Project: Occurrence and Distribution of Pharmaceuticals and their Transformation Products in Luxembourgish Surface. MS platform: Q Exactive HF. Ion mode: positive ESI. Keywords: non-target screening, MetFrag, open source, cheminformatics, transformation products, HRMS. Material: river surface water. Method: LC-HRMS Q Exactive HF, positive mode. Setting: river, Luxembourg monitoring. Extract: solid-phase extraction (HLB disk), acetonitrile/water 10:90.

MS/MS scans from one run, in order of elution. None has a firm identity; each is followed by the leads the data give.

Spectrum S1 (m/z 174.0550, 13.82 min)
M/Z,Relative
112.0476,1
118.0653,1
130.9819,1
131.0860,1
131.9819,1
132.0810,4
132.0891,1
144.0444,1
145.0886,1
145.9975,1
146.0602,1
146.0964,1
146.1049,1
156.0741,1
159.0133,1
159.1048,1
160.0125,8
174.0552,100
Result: Tentative composition C10H8NO2+.

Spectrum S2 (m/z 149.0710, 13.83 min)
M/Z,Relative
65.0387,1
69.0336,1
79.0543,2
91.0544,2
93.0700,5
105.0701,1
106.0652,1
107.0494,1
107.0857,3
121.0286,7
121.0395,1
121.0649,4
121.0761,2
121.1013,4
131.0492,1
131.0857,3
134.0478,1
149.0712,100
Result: Composition C8H9N2O+; not identified further.

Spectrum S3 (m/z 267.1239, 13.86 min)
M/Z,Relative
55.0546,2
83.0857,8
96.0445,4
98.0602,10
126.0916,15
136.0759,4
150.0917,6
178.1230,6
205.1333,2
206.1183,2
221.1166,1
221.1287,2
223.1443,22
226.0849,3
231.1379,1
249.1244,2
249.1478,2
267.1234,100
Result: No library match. No confident formula. Fragments with one fitting formula: 150.0917 C9H12NO+, 126.0916 C7H12NO+, 98.0602 C5H8NO+, 83.0857 C6H11+, 55.0546 C4H7+.
